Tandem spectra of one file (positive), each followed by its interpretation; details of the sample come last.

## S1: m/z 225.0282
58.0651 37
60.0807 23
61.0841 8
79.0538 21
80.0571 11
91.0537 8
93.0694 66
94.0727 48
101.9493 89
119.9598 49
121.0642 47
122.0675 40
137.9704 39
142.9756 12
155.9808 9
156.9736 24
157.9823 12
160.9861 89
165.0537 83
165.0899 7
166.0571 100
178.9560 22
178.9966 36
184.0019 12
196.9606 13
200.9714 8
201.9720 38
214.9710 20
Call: Fragments with one fitting formula: 60.0807 C3H10N+, 58.0651 C3H8N+. Retention 880 s.

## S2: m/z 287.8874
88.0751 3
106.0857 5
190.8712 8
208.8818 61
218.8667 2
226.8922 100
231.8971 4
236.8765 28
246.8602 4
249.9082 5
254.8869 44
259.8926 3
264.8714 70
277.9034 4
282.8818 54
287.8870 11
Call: Reads as inorganic or metal-containing ion. Estimated probability 0.80. Retention 881 s.

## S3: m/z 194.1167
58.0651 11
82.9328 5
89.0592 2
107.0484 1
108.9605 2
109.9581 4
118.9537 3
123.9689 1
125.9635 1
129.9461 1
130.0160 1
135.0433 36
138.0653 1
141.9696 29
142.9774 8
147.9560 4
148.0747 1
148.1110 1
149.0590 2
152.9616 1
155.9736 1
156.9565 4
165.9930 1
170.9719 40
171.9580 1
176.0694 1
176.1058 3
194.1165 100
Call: Composition C11H16NO2+; not identified further. This scan alone may not settle the call. Retention 883 s.

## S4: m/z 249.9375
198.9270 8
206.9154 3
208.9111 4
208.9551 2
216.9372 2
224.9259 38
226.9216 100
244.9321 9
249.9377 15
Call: Reads as inorganic or metal-containing ion. Estimated probability 0.80. Retention 883 s.

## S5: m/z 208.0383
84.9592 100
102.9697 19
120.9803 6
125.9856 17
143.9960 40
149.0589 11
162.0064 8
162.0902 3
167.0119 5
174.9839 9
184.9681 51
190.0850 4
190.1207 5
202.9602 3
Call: Reads as calcium adduct ion (CaC7H10N3O2+). Estimated probability 0.66. Retention 885 s.

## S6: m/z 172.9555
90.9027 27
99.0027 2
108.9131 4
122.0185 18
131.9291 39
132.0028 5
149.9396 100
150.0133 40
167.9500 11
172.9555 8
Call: Reads as inorganic or metal-containing ion. Estimated probability 0.80. Retention 885 s.

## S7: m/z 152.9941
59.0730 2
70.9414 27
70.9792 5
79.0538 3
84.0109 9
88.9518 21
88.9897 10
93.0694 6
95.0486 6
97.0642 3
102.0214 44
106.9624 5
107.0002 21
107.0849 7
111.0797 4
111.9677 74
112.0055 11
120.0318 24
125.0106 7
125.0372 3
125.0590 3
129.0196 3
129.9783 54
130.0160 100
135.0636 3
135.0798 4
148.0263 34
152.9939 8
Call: Reads as inorganic or metal-containing ion. This scan alone may not settle the call. Estimated probability 0.78. Retention 887 s.

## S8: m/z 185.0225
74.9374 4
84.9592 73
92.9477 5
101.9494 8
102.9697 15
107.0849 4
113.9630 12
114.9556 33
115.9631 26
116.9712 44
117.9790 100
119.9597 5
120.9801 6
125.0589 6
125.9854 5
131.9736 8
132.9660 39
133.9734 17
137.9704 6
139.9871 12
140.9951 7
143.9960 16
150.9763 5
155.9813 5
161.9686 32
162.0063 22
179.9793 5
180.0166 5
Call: Reads as inorganic or metal-containing ion. Estimated probability 0.80. Retention 889 s.

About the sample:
Source given for the study: environmental samples
Preparation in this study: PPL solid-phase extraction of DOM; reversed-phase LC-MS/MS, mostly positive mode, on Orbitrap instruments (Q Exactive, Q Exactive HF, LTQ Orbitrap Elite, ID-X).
Method: laboratory 30
Extract: PPL solid-phase extraction
Material: algae extract 45% in marine DOM
Title: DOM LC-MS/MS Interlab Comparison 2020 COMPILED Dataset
